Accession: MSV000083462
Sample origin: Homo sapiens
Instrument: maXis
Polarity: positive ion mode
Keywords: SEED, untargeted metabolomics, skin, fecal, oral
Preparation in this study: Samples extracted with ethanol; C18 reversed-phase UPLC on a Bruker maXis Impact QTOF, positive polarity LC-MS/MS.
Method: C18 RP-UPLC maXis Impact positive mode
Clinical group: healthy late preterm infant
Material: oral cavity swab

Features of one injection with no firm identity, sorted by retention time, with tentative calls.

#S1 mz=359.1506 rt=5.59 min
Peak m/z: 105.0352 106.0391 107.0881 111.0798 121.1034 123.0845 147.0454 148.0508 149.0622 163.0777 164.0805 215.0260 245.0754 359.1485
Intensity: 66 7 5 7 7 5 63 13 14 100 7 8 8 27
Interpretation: Small ions: 121.1034 C9H13+. Candidate ion formulas, none certain: C21H19N4O2+ (88% of fragment height). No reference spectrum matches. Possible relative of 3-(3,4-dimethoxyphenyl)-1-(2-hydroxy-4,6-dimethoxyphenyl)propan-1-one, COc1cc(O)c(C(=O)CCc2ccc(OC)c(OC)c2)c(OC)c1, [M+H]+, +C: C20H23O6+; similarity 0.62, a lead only.

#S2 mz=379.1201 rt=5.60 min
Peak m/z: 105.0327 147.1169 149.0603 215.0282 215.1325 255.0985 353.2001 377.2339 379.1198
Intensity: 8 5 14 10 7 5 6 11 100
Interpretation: Tentative composition C20H20NaO6+. A better scan would help confirm this.

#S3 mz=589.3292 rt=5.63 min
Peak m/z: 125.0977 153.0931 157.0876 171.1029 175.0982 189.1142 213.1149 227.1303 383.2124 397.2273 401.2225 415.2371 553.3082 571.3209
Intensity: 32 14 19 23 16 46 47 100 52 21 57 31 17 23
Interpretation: Tentative composition C29H49O12+. This ion alone may not settle the call. Confidence 0.73.
Annotated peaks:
- m/z 553.3082 C29H45O10+ (loss of 2 H2O)
- m/z 415.2371 C21H35O8+
- m/z 401.2225 C20H33O8+
- m/z 397.2273 C21H33O7+
- m/z 383.2124 C20H31O7+
- m/z 227.1303 C12H19O4+
- m/z 213.1149 C11H17O4+
- m/z 189.1142 C9H17O4+
- m/z 175.0982 C8H15O4+
- m/z 171.1029 C9H15O3+
- m/z 157.0876 C8H13O3+
- m/z 153.0931 C9H13O2+
- m/z 125.0977 C8H13O+

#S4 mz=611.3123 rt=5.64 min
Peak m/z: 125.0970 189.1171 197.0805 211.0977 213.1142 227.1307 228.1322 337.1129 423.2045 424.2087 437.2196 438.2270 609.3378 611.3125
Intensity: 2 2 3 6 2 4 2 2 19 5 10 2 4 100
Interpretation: Tentative composition C29H48NaO12+.
Annotated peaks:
- m/z 611.3125 C29H48NaO12+ precursor
- m/z 227.1307 C12H19O4+
- m/z 213.1142 C11H17O4+
- m/z 211.0977 C11H15O4+
- m/z 125.0970 C8H13O+

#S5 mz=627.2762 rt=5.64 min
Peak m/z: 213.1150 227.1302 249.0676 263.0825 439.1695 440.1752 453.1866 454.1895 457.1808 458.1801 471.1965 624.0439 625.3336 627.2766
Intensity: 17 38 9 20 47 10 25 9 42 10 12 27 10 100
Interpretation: Tentative composition C29H48KO12+.
Annotated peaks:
- m/z 627.2766 C29H48KO12+ precursor
- m/z 471.1965 C21H36KO9+
- m/z 457.1808 C20H34KO9+
- m/z 453.1866 C21H34KO8+
- m/z 439.1695 C20H32KO8+
- m/z 263.0825 C16H16KO+
- m/z 249.0676 C15H14KO+
- m/z 227.1302 C12H19O4+
- m/z 213.1150 C11H17O4+

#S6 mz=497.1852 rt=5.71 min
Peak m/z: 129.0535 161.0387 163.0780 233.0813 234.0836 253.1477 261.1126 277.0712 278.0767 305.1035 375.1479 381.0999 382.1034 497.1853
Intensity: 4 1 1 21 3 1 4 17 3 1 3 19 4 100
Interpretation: C25H30NaO9+; most likely C25H30O9 as [M+Na]+. No structure assigned. A better scan would help confirm this. Confidence 0.77.
Annotated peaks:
- m/z 497.1853 C25H30NaO9+ precursor
- m/z 381.0999 C19H18NaO7+
- m/z 375.1479 C20H23O7+

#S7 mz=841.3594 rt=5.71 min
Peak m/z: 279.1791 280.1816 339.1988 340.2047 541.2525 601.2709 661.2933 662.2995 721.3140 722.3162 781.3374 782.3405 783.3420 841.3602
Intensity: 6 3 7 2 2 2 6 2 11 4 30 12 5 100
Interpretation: Neutral losses: C2H4O2 to 781.3374, C6H12O6 to 661.2933. Formula: undetermined. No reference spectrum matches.

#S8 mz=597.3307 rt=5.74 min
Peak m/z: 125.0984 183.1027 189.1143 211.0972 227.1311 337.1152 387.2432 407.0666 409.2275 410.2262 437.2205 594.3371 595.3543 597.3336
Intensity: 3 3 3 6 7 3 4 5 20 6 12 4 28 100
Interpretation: The ion is C29H50NaO11+. A better scan would help confirm this. Confidence 0.94.
Annotated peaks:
- m/z 597.3336 C29H50NaO11+ precursor
- m/z 437.2205 C21H34NaO8+
- m/z 409.2275 C22H33O7+
- m/z 387.2432 C20H35O7+
- m/z 227.1311 C12H19O4+
- m/z 189.1143 C9H17O4+
- m/z 183.1027 C10H15O3+
- m/z 125.0984 C8H13O+

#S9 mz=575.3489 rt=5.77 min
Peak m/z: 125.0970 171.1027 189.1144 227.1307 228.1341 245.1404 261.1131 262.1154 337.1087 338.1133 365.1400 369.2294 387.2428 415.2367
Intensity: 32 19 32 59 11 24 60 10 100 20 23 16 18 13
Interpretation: Tentative composition C29H51O11+. A better scan would help confirm this. Confidence 0.68.
Annotated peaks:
- m/z 415.2367 C21H35O8+
- m/z 387.2428 C20H35O7+
- m/z 369.2294 C20H33O6+
- m/z 261.1131 C15H17O4+
- m/z 245.1404 C12H21O5+
- m/z 227.1307 C12H19O4+
- m/z 189.1144 C9H17O4+
- m/z 171.1027 C9H15O3+
- m/z 125.0970 C8H13O+

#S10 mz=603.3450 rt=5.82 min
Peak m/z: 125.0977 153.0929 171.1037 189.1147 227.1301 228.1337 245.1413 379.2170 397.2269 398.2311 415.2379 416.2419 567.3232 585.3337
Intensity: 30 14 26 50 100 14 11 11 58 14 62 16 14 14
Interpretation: Tentative composition C30H51O12+.
Annotated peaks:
- m/z 585.3337 C30H49O11+ (loss of H2O)
- m/z 567.3232 C30H47O10+ (loss of 2 H2O)
- m/z 415.2379 C21H35O8+
- m/z 397.2269 C21H33O7+
- m/z 379.2170 C21H31O6+
- m/z 245.1413 C12H21O5+
- m/z 227.1301 C12H19O4+
- m/z 189.1147 C9H17O4+
- m/z 171.1037 C9H15O3+
- m/z 153.0929 C9H13O2+
- m/z 125.0977 C8H13O+

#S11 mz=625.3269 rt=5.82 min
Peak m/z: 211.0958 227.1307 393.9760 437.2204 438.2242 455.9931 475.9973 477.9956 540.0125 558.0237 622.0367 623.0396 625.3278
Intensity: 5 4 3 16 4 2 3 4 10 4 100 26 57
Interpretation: Tentative composition C30H50NaO12+. A better scan would help confirm this. Much of the strong signal is not assigned to this ion.

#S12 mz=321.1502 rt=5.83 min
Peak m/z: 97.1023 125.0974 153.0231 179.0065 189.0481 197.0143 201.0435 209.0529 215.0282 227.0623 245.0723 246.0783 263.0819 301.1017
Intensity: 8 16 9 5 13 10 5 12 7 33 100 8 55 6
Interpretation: Reads as metal adduct ion. Confidence 0.56.

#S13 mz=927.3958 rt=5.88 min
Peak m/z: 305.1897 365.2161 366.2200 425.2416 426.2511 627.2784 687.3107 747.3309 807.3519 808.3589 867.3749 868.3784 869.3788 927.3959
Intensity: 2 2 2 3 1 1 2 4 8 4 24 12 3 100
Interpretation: Neutral losses: C2H4O2 to 867.3749, C6H12O6 to 747.3309. Formula: undetermined. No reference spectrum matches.

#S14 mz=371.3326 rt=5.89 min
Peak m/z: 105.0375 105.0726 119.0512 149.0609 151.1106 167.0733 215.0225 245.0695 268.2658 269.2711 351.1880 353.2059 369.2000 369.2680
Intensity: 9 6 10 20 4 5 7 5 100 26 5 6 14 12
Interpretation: Tentative composition C21H43N2O3+. Confidence 0.83.
Annotated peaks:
- m/z 268.2658 C17H34NO+
- m/z 151.1106 C10H15O+
- m/z 149.0609 C9H9O2+
- m/z 119.0512 C8H7O+

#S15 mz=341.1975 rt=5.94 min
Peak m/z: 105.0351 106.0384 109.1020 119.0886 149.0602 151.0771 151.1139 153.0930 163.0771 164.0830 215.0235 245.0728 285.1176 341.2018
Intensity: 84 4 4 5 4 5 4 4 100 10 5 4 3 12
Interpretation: Candidate ion formulas, none certain: C18H29O6+ (71% of fragment height); C19H25N4O2+ (71% of fragment height). If right, neutral C18H28O6, [M+H]+. If C18H29O6+: peaks explained: 163.0771 C10H11O2+, 151.0771 C9H11O2+, 149.0602 C9H9O2+, 109.1020 C8H13+, 105.0351 C7H5O+. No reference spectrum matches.

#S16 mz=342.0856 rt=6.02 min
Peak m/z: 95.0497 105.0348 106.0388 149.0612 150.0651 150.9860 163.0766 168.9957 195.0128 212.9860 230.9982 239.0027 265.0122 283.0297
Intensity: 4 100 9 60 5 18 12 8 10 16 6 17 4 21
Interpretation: Formula: undetermined. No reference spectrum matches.

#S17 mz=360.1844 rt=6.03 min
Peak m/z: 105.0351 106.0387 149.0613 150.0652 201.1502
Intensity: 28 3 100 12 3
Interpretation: Tentative composition C20H26NO5+. Confidence 0.53.
Annotated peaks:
- m/z 149.0613 C9H9O2+
- m/z 105.0351 C7H5O+

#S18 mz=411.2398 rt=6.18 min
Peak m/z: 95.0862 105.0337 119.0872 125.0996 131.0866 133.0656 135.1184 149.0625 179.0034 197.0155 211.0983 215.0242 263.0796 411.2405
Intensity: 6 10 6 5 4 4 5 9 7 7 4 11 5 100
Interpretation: Tentative composition C20H36NaO7+. This ion alone may not settle the call.

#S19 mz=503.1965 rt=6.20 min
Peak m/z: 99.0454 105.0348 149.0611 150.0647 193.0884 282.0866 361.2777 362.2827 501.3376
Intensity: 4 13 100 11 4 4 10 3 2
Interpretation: C26H31O10+; most likely C26H30O10 as [M+H]+. No structure assigned. A better scan would help confirm this. Confidence 0.91.
Chance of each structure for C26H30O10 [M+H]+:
- 0.20 O=C(CCC(=O)OCCOCCOC(=O)c1ccccc1)OCCOCCOC(=O)c1ccccc1 (in silico)
- 0.80 none of these
Annotated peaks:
- m/z 193.0884 C11H13O3+
- m/z 149.0611 C9H9O2+
- m/z 105.0348 C7H5O+

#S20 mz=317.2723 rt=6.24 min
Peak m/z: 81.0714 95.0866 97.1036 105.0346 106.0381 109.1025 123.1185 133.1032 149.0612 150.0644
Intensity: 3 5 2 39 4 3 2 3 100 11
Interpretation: C18H37O4+; most likely C18H36O4 as [M+H]+. No structure assigned.

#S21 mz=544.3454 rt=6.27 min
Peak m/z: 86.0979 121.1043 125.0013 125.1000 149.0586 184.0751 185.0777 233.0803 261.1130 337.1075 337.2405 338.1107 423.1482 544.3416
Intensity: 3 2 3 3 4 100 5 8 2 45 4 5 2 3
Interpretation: Tentatively the lipid LPC 20:4 (C28H50NO7P, [M+H]+). Confidence 0.65.
Annotated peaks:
- m/z 544.3416 C28H51NO7P+ precursor
- m/z 149.0586 C9H9O2+

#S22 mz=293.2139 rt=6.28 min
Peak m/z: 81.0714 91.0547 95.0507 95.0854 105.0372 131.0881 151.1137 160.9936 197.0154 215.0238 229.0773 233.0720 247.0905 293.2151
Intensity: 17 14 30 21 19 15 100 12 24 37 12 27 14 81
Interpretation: Tentative composition C18H29O3+. A better scan would help confirm this.

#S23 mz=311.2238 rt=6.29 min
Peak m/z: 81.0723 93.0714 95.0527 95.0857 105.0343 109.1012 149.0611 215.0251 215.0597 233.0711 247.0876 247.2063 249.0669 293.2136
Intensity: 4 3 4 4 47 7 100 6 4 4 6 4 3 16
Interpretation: C18H31O4+; most likely C18H30O4 as [M+H]+. No structure assigned. Confidence 0.87.
Annotated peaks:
- m/z 293.2136 C18H29O3+ (loss of H2O)
- m/z 149.0611 C9H9O2+
- m/z 109.1012 C8H13+
- m/z 105.0343 C7H5O+

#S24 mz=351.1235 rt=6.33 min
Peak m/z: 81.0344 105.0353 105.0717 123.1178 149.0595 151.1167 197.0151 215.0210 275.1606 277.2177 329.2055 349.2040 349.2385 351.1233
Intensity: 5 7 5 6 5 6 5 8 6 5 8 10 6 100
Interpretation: The ion is C21H19O5+. A better scan would help confirm this.

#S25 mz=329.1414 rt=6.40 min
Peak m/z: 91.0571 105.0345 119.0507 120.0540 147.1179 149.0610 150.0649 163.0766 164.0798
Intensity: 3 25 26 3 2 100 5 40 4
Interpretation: [M+H]+ of C19H20O5; best candidate, uncertain: 2-(2-benzoyloxyethoxy)ethyl 4-methylbenzoate, Cc1ccc(C(=O)OCCOCCOC(=O)c2ccccc2)cc1. Confidence 0.61.
Chance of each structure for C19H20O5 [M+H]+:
- 0.61 2-(2-benzoyloxyethoxy)ethyl 4-methylbenzoate, Cc1ccc(C(=O)OCCOCCOC(=O)c2ccccc2)cc1
- 0.39 none of these
Annotated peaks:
- m/z 163.0766 C10H11O2+
- m/z 149.0610 C9H9O2+
- m/z 119.0507 C8H7O+
- m/z 105.0345 C7H5O+

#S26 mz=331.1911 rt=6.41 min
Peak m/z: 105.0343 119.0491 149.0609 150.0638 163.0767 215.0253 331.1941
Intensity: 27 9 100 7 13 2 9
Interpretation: [M+Na]+ of C18H28O4; best candidate, uncertain: 2-(2-heptoxyethoxy)ethyl benzoate, CCCCCCCOCCOCCOC(=O)c1ccccc1. Confidence 0.58.
Chance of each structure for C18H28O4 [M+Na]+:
- 0.58 2-(2-heptoxyethoxy)ethyl benzoate, CCCCCCCOCCOCCOC(=O)c1ccccc1
- 0.42 none of these
Annotated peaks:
- m/z 163.0767 C10H11O2+
- m/z 149.0609 C9H9O2+
- m/z 105.0343 C7H5O+

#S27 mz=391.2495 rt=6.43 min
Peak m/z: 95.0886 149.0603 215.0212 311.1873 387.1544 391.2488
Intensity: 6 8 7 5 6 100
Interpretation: Tentative composition C23H35O5+. A better scan would help confirm this.

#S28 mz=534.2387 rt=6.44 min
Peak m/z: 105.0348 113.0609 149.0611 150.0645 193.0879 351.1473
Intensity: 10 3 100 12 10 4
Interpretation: C27H36NO10+; most likely C27H32O10 as [M+NH4]+. No structure assigned. Likely class: Benzene and substituted derivatives. A better scan would help confirm this. Confidence 0.84.
Chance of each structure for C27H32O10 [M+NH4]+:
- 0.13 O=C(CCCC(=O)OCCOCCOC(=O)c1ccccc1)OCCOCCOC(=O)c1ccccc1 (in silico)
- 0.03 CC(CC(=O)OCCOCCOC(=O)c1ccccc1)C(=O)OCCOCCOC(=O)c1ccccc1 (in silico)
- 0.84 none of these
Annotated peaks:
- m/z 351.1473 C18H23O7+
- m/z 193.0879 C11H13O3+
- m/z 149.0611 C9H9O2+
- m/z 105.0348 C7H5O+

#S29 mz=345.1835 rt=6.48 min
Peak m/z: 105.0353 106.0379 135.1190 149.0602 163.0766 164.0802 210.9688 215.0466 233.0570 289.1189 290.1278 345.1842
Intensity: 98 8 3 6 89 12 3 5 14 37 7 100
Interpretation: C15H31NaO5P+; most likely C15H31O5P as [M+Na]+. No structure assigned. Likely class: Organic phosphonic acids and derivatives. A better scan would help confirm this. Confidence 0.71.
Chance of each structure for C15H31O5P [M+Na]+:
- 0.33 butyl 3-dibutoxyphosphorylpropanoate, CCCCOC(=O)CCP(=O)(OCCCC)OCCCC
- 0.05 butyl 2-dibutoxyphosphorylpropanoate, CCCCOC(=O)C(C)P(=O)(OCCCC)OCCCC
- 0.62 none of these
Annotated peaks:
- m/z 345.1842 C15H31NaO5P+ precursor
- m/z 289.1189 C11H23NaO5P+ (loss of C4H8)
- m/z 233.0570 C7H15NaO5P+
- m/z 215.0466 C7H13NaO4P+
- m/z 163.0766 C10H11O2+
- m/z 149.0602 C9H9O2+
- m/z 105.0353 C7H5O+
